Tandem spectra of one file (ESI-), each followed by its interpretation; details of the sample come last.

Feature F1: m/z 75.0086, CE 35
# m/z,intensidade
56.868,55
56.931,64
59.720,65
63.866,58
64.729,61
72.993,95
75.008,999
Best ion formula, uncertain: C2H3O3-. tR 309 s.

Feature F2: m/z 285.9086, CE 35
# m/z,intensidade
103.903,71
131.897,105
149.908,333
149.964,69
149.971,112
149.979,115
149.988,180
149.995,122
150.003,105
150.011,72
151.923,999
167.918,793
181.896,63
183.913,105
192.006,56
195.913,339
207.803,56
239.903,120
Reads as inorganic or metal-containing ion. Confidence 0.80. tR 310 s.

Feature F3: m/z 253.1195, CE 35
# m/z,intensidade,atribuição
61.988,63,
66.035,130,C4H4N-
94.030,999,C5H4NO-
116.928,205,
124.040,670,C6H6NO2-
134.993,36,
156.157,49,
253.119,340,C12H17N2O4- precursor
Likely formula C12H18N2O4 ([M-H]-, ion C12H17N2O4-). A better scan would help confirm this. Confidence 0.93. tR 310 s.
Candidates for C12H18N2O4 [M-H]-, with the chance of each: pyrraline, NC(CCCCn1c(C=O)ccc1CO)C(=O)O 0.21; Pyridosine, Cc1cc(=O)c(O)cn1CCCCC(N)C(=O)O 0.05; NC(CCCC[n+]1cc([O-])cc(CO)c1)C(=O)O 0.03; CCCCC(Nn1c(C=O)ccc1CO)C(=O)O 0.03; none of these 0.68

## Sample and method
Species: Homo sapiens
Mass spectrometer: Thermo Fusion Tribrid Orbitrap
Material: colon biopsy
Clinical group: ulcerative colitis
Treatment: after FMT-AID
Run details: chromatography: Reversed phase; ACQUITY UPLC CSH C18 (100 x 1 mm, 1.7 um); sample source: Biopsy; factor: Post-FMT
Data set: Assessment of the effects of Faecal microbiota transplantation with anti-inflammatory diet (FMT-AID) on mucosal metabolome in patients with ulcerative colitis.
